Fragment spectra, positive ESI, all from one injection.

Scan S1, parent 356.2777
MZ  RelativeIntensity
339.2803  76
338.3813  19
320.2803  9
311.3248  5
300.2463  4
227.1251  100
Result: Tentative composition C20H38NO4+. This scan alone may not settle the call. Some main peaks are unassigned, so the spectrum may be mixed. Observed at 583 s.

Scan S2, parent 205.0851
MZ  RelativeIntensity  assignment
205.0855  100  C12H13O3+ (precursor)
187.1115  19
177.1614  4
177.1271  17
177.0901  30  C11H13O2+
177.0541  16  C10H9O3+
163.1475  10
163.1109  8
159.0799  14  C11H11O+
158.8123  3
149.1321  21
149.0954  10  C10H13O+
149.0593  41  C9H9O2+
147.0798  5  C10H11O+
135.1166  20
135.0798  25  C9H11O+
126.9434  3
121.1007  17  C9H13+
121.0276  5  C7H5O2+
109.1007  8
107.0488  7  C7H7O+
104.8677  3
95.0849  4
Result: Tentative composition C12H13O3+. Observed at 587 s.
Ranked candidates for C12H14O4 [M+H-H2O]+: 17% 4-(4-ethoxyphenyl)-4-oxobutanoic acid, CCOc1ccc(C(=O)CCC(=O)O)cc1 | 83% other

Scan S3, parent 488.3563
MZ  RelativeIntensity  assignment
471.3301  20  C26H47O7+
359.2054  87  C18H31O7+ from *c1ccc(OCCOCCOCCOCCOCCOCCO)cc1
321.2414  11
315.1792  11  C16H27O6+
277.2156  90
271.1531  12  C14H23O5+
259.2054  4  C18H27O+
233.1894  41  C16H25O+ from *CCOc1ccc(C(C)(C)CC(C)(C)C)cc1
209.1168  37  C12H17O3+
191.1060  5  C12H15O2+
177.1117  30
165.0907  78  C10H13O2+
147.0801  14  C10H11O+
133.0856  100
121.0644  45  C8H9O+
Result: [M+NH4]+ of C26H46O7, probably CC(C)(C)CC(C)(C)c1ccc(OCCOCCOCCOCCOCCOCCO)cc1. Observed at 605 s.
Ranked candidates for C26H46O7 [M+NH4]+: 73% CC(C)(C)CC(C)(C)c1ccc(OCCOCCOCCOCCOCCOCCO)cc1 | 27% other

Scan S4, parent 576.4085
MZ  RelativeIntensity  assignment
559.3819  8  C30H55O9+
447.2572  14  C22H39O9+
321.2414  10
277.2154  89  C18H29O2+
259.2049  6  C18H27O+
233.1892  46  C16H25O+
221.1376  5  C10H21O5+
209.1165  16  C12H17O3+
191.1061  6  C12H15O2+
177.1115  28  C8H17O4+
165.0905  39  C10H13O2+
147.0800  13  C10H11O+
133.0855  100  C6H13O3+
131.0699  5  C6H11O3+
121.0643  25  C8H9O+
Result: [M+NH4]+ of C30H54O9; best candidate, uncertain: Anapoe-X-114, CC(C)(C)CC(C)(C)c1ccc(OCCOCCOCCOCCOCCOCCOCCOCCO)cc1. Likely class: Benzene and substituted derivatives. Observed at 580 s.
Ranked candidates for C30H54O9 [M+NH4]+: 61% Anapoe-X-114, CC(C)(C)CC(C)(C)c1ccc(OCCOCCOCCOCCOCCOCCOCCOCCO)cc1 | 39% other

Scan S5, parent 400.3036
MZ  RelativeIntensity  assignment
344.1313  8
338.0541  4
300.1651  7
299.1539  6
271.1526  100  C14H23O5+
209.1171  13  C12H17O3+
200.0763  17
199.0723  43
183.1018  5  C10H15O3+
181.9667  5
165.0903  37  C10H13O2+
143.0085  8
133.0854  20
121.0644  26  C8H9O+
101.0953  6  C6H13O+
98.9840  4
Result: [M+NH4]+ of C22H38O5; best candidate, uncertain: Triton X-45(n=4), CC(C)(C)CC(C)(C)c1ccc(OCCOCCOCCOCCO)cc1. Likely class: Benzene and substituted derivatives. Observed at 587 s.
Ranked candidates for C22H38O5 [M+NH4]+: 70% Triton X-45(n=4), CC(C)(C)CC(C)(C)c1ccc(OCCOCCOCCOCCO)cc1 | 30% other

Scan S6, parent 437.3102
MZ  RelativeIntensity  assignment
392.2529  100  C21H34N3O4+
374.2424  49  C21H32N3O3+
308.1958  81  C16H26N3O3+
Result: Tentative composition C23H41N4O4+. Observed at 556 s.

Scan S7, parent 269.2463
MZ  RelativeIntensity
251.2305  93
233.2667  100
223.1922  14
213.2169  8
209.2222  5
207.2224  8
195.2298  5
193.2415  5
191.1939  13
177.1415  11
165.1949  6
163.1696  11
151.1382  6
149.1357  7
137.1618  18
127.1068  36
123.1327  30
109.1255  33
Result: Composition C17H33O2+; not identified further. This scan alone may not settle the call. Some main peaks are unassigned, so the spectrum may be mixed. Observed at 602 s.

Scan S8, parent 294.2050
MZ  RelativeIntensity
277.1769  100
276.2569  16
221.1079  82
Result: Composition C17H28NO3+; not identified further. This scan alone may not settle the call. Observed at 577 s.

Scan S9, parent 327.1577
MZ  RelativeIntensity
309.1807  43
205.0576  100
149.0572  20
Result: Tentative composition C20H23O4+. This scan alone may not settle the call. Some main peaks are unassigned, so the spectrum may be mixed. Observed at 570 s.

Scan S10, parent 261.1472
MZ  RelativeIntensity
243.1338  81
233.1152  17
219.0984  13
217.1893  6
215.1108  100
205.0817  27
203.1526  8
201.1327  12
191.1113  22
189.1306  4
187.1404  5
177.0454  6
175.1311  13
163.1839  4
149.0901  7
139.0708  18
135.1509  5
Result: Tentative composition C16H21O3+. Some main peaks are unassigned, so the spectrum may be mixed. Observed at 601 s.

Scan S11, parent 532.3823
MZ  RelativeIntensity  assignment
516.3599  16
404.2352  29
403.2313  13  C20H35O8+
360.2090  5
322.2451  9
316.1826  5
278.2188  73
277.2155  44  C18H29O2+
260.2080  4
234.1928  34
233.1894  24  C16H25O+
210.1203  12
209.1167  19  C12H17O3+
178.1151  11
177.1117  29
166.0939  23
165.0907  44  C10H13O2+
148.0835  6
147.0802  10  C10H11O+
140.1430  4
134.0889  26
133.0856  100
122.0677  11
121.0644  30  C8H9O+
Result: Tentatively CC(C)(C)CC(C)(C)c1ccc(OCCOCCOCCOCCOCCOCCOCCO)cc1 or a related isomer (C28H50O8, [M+NH4]+). Observed at 594 s.
Ranked candidates for C28H50O8 [M+NH4]+: 42% CC(C)(C)CC(C)(C)c1ccc(OCCOCCOCCOCCOCCOCCOCCO)cc1 | 3% CCCCCC(C)(C)c1ccc(OCCOCCOCCOCCOCCOCCOCCO)cc1 | 55% other

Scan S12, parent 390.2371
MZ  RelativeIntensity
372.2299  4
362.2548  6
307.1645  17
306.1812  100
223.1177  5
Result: Candidate ion formulas, none certain: C19H37NO5P+, score 0.11. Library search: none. Observed at 581 s.

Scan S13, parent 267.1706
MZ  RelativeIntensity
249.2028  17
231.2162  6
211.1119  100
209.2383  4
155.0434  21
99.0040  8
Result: Tentative composition C12H28O4P+. Some main peaks are unassigned, so the spectrum may be mixed. Observed at 584 s.

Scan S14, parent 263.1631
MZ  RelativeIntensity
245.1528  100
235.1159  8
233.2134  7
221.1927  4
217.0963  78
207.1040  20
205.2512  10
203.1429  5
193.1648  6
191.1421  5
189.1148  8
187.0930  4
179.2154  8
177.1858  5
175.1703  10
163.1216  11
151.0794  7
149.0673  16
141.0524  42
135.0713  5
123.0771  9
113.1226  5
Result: Composition C16H23O3+; not identified further. Some main peaks are unassigned, so the spectrum may be mixed. Observed at 566 s.

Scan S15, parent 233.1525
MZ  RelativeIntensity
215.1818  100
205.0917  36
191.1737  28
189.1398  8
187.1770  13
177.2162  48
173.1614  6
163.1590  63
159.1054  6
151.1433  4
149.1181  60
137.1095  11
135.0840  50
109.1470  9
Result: Composition C15H21O2+; not identified further. This scan alone may not settle the call. Some main peaks are unassigned, so the spectrum may be mixed. Observed at 585 s.

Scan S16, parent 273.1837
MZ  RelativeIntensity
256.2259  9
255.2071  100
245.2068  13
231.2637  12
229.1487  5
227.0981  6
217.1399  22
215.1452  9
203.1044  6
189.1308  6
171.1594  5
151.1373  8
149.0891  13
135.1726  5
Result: Tentative composition C18H25O2+. This scan alone may not settle the call. Some main peaks are unassigned, so the spectrum may be mixed. Observed at 569 s.

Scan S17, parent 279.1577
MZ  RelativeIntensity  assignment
149.0229  100  C8H5O3+
137.0956  5  C9H13O+
Result: Likely formula C16H22O4 ([M+H]+, ion C16H23O4+). Observed at 586 s.
Ranked candidates for C16H22O4 [M+H]+: 30% Dibutyl phthalate, CCCCOC(=O)c1ccccc1C(=O)OCCCC | 7% Diisobutyl phthalate, CC(C)COC(=O)c1ccccc1C(=O)OCC(C)C | 5% MEHP, CCCCC(CC)COC(=O)c1ccccc1C(=O)O | 58% other

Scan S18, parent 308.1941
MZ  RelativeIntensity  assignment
291.2277  19
290.2504  16
225.1319  11
224.1302  44  C15H16N2+•
207.1018  100  C12H15O3+
Result: Likely formula C16H25N3O3 ([M+H]+, ion C16H26N3O3+). This scan alone may not settle the call. Observed at 579 s.

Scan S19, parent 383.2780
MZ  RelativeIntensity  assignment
327.0777  4
277.2151  11  C18H29O2+ from *CCOCCOc1ccc(C(C)(C)CC(C)(C)C)cc1
271.1530  100  C14H23O5+ from *c1ccc(OCCOCCOCCOCCO)cc1
233.1891  8  C16H25O+ from *CCOc1ccc(C(C)(C)CC(C)(C)C)cc1
209.1166  18  C12H17O3+
183.1008  6  C10H15O3+
177.1115  7
165.0905  50  C10H13O2+
149.0594  10  C9H9O2+
147.0798  4  C10H11O+
133.0855  27
121.0643  39  C8H9O+
119.0487  10  C8H7O+
Result: [M+H]+ of C22H38O5, probably Triton X-45(n=4), CC(C)(C)CC(C)(C)c1ccc(OCCOCCOCCOCCO)cc1. Observed at 571 s.
Ranked candidates for C22H38O5 [M+H]+: 75% Triton X-45(n=4), CC(C)(C)CC(C)(C)c1ccc(OCCOCCOCCOCCO)cc1 | 25% other

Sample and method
Organism or sample type: Homo sapiens
Mass spectrometer: LTQ Orbitrap Velos
Method: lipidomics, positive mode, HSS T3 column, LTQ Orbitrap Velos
Time: 12 h
Treatment: icMERS-CoV infection
Material: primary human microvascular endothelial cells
Extract: MPLEx chloroform phase (lipids)
Dataset: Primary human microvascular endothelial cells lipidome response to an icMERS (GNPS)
Tags: omics, lipidomics, MERS-CoV
Repository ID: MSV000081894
